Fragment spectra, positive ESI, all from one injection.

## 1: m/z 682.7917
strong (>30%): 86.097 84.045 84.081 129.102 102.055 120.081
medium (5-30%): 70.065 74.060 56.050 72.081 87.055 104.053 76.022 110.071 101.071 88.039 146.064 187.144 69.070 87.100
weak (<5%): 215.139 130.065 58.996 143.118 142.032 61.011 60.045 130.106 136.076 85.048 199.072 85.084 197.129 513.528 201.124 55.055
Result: Small ions: 129.102 C6H13N2O+, 120.081 C8H10N+, 110.071 C5H8N3+, 102.055 C4H8NO2+, 101.071 C4H9N2O+, 88.039 C3H6NO2+, 87.055 C3H7N2O+, 86.097 C5H12N+, 84.081 C5H10N+, 84.045 C4H6NO+, 74.060 C3H8NO+, 72.081 C4H10N+, 70.065 C4H8N+, 69.070 C5H9+, 56.050 C3H6N+. Commonly read as 120.081 (phenylalanine immonium), 86.097 (leucine or isoleucine immonium), 84.081 (lysine or pipecolate immonium), though other structures fit. Retention 236 s.

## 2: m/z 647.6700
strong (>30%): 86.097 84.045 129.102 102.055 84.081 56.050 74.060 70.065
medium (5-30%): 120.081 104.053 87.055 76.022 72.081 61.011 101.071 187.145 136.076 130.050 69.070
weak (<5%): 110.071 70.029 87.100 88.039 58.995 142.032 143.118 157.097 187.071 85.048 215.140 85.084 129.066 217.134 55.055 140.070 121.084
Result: Small ions: 136.076 C8H10NO+, 130.050 C5H8NO3+, 129.102 C6H13N2O+, 120.081 C8H10N+, 102.055 C4H8NO2+, 101.071 C4H9N2O+, 87.055 C3H7N2O+, 86.097 C5H12N+, 84.081 C5H10N+, 84.045 C4H6NO+, 74.060 C3H8NO+, 72.081 C4H10N+, 70.065 C4H8N+, 69.070 C5H9+, 56.050 C3H6N+. Commonly read as 120.081 (phenylalanine immonium), 86.097 (leucine or isoleucine immonium), 84.081 (lysine or pipecolate immonium), though other structures fit. Retention 239 s.

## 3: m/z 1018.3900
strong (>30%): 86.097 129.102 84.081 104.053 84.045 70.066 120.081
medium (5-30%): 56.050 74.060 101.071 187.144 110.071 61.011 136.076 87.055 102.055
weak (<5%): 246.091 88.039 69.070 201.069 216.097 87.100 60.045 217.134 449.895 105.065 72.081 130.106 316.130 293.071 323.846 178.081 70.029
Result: Small ions: 136.076 C8H10NO+, 129.102 C6H13N2O+, 120.081 C8H10N+, 110.071 C5H8N3+, 102.055 C4H8NO2+, 101.071 C4H9N2O+, 87.055 C3H7N2O+, 86.097 C5H12N+, 84.081 C5H10N+, 84.045 C4H6NO+, 74.060 C3H8NO+, 70.066 C4H8N+, 56.050 C3H6N+. Commonly read as 120.081 (phenylalanine immonium), 86.097 (leucine or isoleucine immonium), 84.081 (lysine or pipecolate immonium), though other structures fit. Retention 241 s.

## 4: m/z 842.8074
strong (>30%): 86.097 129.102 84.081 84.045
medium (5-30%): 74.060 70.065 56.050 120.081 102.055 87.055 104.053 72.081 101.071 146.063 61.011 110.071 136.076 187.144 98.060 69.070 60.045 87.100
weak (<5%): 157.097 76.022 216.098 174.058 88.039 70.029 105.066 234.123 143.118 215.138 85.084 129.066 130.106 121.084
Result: Small ions: 136.076 C8H10NO+, 129.102 C6H13N2O+, 120.081 C8H10N+, 110.071 C5H8N3+, 102.055 C4H8NO2+, 101.071 C4H9N2O+, 98.060 C5H8NO+, 87.055 C3H7N2O+, 86.097 C5H12N+, 84.081 C5H10N+, 84.045 C4H6NO+, 74.060 C3H8NO+, 72.081 C4H10N+, 70.065 C4H8N+, 69.070 C5H9+, 60.045 C2H6NO+, 56.050 C3H6N+. Commonly read as 120.081 (phenylalanine immonium), 86.097 (leucine or isoleucine immonium), 84.081 (lysine or pipecolate immonium), though other structures fit. Retention 244 s.

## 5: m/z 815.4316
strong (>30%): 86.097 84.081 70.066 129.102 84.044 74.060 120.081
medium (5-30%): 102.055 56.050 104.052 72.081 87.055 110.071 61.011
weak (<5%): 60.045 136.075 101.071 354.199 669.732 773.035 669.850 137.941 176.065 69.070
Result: Small ions: 129.102 C6H13N2O+, 120.081 C8H10N+, 110.071 C5H8N3+, 102.055 C4H8NO2+, 87.055 C3H7N2O+, 86.097 C5H12N+, 84.081 C5H10N+, 84.044 C4H6NO+, 74.060 C3H8NO+, 72.081 C4H10N+, 70.066 C4H8N+, 56.050 C3H6N+. Commonly read as 120.081 (phenylalanine immonium), 86.097 (leucine or isoleucine immonium), 84.081 (lysine or pipecolate immonium), though other structures fit. Retention 245 s.

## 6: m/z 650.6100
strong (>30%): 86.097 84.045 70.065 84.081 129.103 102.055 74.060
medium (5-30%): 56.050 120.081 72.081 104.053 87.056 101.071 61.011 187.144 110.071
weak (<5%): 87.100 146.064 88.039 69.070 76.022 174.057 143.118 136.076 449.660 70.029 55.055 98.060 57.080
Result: Small ions: 129.103 C6H13N2O+, 120.081 C8H10N+, 110.071 C5H8N3+, 102.055 C4H8NO2+, 101.071 C4H9N2O+, 87.056 C3H7N2O+, 86.097 C5H12N+, 84.081 C5H10N+, 84.045 C4H6NO+, 74.060 C3H8NO+, 72.081 C4H10N+, 70.065 C4H8N+, 56.050 C3H6N+. Commonly read as 120.081 (phenylalanine immonium), 86.097 (leucine or isoleucine immonium), 84.081 (lysine or pipecolate immonium), though other structures fit. Candidate ion formulas, none certain: C41H80NO4+, score 0.23. Retention 248 s.

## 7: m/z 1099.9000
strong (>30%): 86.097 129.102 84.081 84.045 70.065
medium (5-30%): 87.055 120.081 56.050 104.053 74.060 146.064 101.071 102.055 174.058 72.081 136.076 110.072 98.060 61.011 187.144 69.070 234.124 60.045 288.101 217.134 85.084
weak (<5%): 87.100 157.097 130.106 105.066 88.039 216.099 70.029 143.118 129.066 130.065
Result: Small ions: 136.076 C8H10NO+, 129.102 C6H13N2O+, 120.081 C8H10N+, 110.072 C5H8N3+, 102.055 C4H8NO2+, 101.071 C4H9N2O+, 98.060 C5H8NO+, 87.055 C3H7N2O+, 86.097 C5H12N+, 84.081 C5H10N+, 84.045 C4H6NO+, 74.060 C3H8NO+, 72.081 C4H10N+, 70.065 C4H8N+, 69.070 C5H9+, 60.045 C2H6NO+, 56.050 C3H6N+. Commonly read as 120.081 (phenylalanine immonium), 86.097 (leucine or isoleucine immonium), 84.081 (lysine or pipecolate immonium), though other structures fit. Retention 249 s.

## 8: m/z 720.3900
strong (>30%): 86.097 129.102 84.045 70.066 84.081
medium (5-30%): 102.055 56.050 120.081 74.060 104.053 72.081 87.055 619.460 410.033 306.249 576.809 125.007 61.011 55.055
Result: Small ions: 129.102 C6H13N2O+, 120.081 C8H10N+, 102.055 C4H8NO2+, 87.055 C3H7N2O+, 86.097 C5H12N+, 84.081 C5H10N+, 84.045 C4H6NO+, 74.060 C3H8NO+, 72.081 C4H10N+, 70.066 C4H8N+, 56.050 C3H6N+, 55.055 C4H7+. Commonly read as 120.081 (phenylalanine immonium), 86.097 (leucine or isoleucine immonium), 84.081 (lysine or pipecolate immonium), though other structures fit. Retention 250 s.

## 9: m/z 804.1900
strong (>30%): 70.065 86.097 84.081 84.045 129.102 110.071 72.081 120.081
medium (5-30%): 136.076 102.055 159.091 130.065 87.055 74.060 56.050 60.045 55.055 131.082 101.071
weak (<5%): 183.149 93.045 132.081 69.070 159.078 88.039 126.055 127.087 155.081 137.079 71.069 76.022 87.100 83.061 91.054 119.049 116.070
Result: Small ions: 159.091 C10H11N2+, 136.076 C8H10NO+, 131.082 C5H11N2O2+, 130.065 C9H8N+, 129.102 C6H13N2O+, 120.081 C8H10N+, 110.071 C5H8N3+, 102.055 C4H8NO2+, 101.071 C4H9N2O+, 87.055 C3H7N2O+, 86.097 C5H12N+, 84.081 C5H10N+, 84.045 C4H6NO+, 74.060 C3H8NO+, 72.081 C4H10N+, 70.065 C4H8N+, 60.045 C2H6NO+, 56.050 C3H6N+, 55.055 C4H7+. Commonly read as 136.076 (tyrosine immonium), 120.081 (phenylalanine immonium), 110.071 (histidine immonium), though other structures fit. Retention 269 s.

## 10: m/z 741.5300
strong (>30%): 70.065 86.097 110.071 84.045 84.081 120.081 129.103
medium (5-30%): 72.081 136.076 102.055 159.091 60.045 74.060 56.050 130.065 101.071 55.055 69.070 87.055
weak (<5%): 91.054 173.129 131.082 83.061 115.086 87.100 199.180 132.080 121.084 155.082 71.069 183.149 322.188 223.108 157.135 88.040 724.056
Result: Small ions: 159.091 C10H11N2+, 136.076 C8H10NO+, 130.065 C9H8N+, 129.103 C6H13N2O+, 120.081 C8H10N+, 110.071 C5H8N3+, 102.055 C4H8NO2+, 101.071 C4H9N2O+, 87.055 C3H7N2O+, 86.097 C5H12N+, 84.081 C5H10N+, 84.045 C4H6NO+, 74.060 C3H8NO+, 72.081 C4H10N+, 70.065 C4H8N+, 69.070 C5H9+, 60.045 C2H6NO+, 56.050 C3H6N+, 55.055 C4H7+. Commonly read as 136.076 (tyrosine immonium), 120.081 (phenylalanine immonium), 110.071 (histidine immonium), though other structures fit. Retention 273 s.

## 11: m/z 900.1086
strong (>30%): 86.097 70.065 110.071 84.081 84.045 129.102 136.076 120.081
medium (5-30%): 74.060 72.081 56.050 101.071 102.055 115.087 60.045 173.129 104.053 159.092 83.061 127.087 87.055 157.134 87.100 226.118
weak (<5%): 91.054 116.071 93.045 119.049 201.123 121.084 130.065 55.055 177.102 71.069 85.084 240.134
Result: Small ions: 173.129 C8H17N2O2+, 159.092 C10H11N2+, 157.134 C8H17N2O+, 136.076 C8H10NO+, 129.102 C6H13N2O+, 127.087 C6H11N2O+, 120.081 C8H10N+, 115.087 C5H11N2O+, 110.071 C5H8N3+, 102.055 C4H8NO2+, 101.071 C4H9N2O+, 87.055 C3H7N2O+, 86.097 C5H12N+, 84.081 C5H10N+, 84.045 C4H6NO+, 83.061 C4H7N2+, 74.060 C3H8NO+, 72.081 C4H10N+, 70.065 C4H8N+, 60.045 C2H6NO+, 56.050 C3H6N+. Commonly read as 136.076 (tyrosine immonium), 120.081 (phenylalanine immonium), 110.071 (histidine immonium), though other structures fit. Retention 274 s.

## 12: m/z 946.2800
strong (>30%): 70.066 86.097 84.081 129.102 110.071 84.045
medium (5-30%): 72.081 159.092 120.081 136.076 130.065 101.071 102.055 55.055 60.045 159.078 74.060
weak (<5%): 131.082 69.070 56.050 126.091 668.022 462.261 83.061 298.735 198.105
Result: Small ions: 159.092 C10H11N2+, 136.076 C8H10NO+, 130.065 C9H8N+, 129.102 C6H13N2O+, 120.081 C8H10N+, 110.071 C5H8N3+, 102.055 C4H8NO2+, 101.071 C4H9N2O+, 86.097 C5H12N+, 84.081 C5H10N+, 84.045 C4H6NO+, 74.060 C3H8NO+, 72.081 C4H10N+, 70.066 C4H8N+, 60.045 C2H6NO+, 55.055 C4H7+. Commonly read as 159.092 (tryptophan immonium), 136.076 (tyrosine immonium), 120.081 (phenylalanine immonium), though other structures fit. Retention 278 s.

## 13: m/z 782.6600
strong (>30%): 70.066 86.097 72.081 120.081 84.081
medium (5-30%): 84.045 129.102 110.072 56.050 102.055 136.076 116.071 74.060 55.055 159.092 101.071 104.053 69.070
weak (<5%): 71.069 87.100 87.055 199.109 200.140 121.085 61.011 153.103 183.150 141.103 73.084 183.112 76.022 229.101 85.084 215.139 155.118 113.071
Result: Small ions: 159.092 C10H11N2+, 136.076 C8H10NO+, 129.102 C6H13N2O+, 120.081 C8H10N+, 116.071 C5H10NO2+, 110.072 C5H8N3+, 102.055 C4H8NO2+, 101.071 C4H9N2O+, 86.097 C5H12N+, 84.081 C5H10N+, 84.045 C4H6NO+, 74.060 C3H8NO+, 72.081 C4H10N+, 70.066 C4H8N+, 69.070 C5H9+, 56.050 C3H6N+, 55.055 C4H7+. Commonly read as 120.081 (phenylalanine immonium), 110.072 (histidine immonium), 86.097 (leucine or isoleucine immonium), though other structures fit. Retention 299 s.

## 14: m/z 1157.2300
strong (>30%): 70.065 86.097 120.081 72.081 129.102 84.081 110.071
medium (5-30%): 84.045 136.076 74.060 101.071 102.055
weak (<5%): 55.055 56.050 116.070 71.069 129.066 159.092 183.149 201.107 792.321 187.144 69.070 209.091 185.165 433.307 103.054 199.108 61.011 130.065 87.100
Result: Small ions: 136.076 C8H10NO+, 129.102 C6H13N2O+, 120.081 C8H10N+, 110.071 C5H8N3+, 102.055 C4H8NO2+, 101.071 C4H9N2O+, 86.097 C5H12N+, 84.081 C5H10N+, 84.045 C4H6NO+, 74.060 C3H8NO+, 72.081 C4H10N+, 70.065 C4H8N+. Commonly read as 120.081 (phenylalanine immonium), 110.071 (histidine immonium), 86.097 (leucine or isoleucine immonium), though other structures fit. Retention 302 s.

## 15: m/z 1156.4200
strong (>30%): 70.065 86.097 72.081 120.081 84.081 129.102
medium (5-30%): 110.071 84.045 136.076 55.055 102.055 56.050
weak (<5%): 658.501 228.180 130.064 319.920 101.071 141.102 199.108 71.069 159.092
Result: Small ions: 136.076 C8H10NO+, 129.102 C6H13N2O+, 120.081 C8H10N+, 110.071 C5H8N3+, 102.055 C4H8NO2+, 86.097 C5H12N+, 84.081 C5H10N+, 84.045 C4H6NO+, 72.081 C4H10N+, 70.065 C4H8N+, 56.050 C3H6N+, 55.055 C4H7+. Commonly read as 120.081 (phenylalanine immonium), 110.071 (histidine immonium), 86.097 (leucine or isoleucine immonium), though other structures fit. Retention 302 s.

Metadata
Source: Mus musculus
MS platform: Q Exactive
Preparation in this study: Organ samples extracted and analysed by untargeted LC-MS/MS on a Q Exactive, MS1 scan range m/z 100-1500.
Sample metadata: material: liver; sex: female
Project: ABX 3D Mouse Plates 22-28
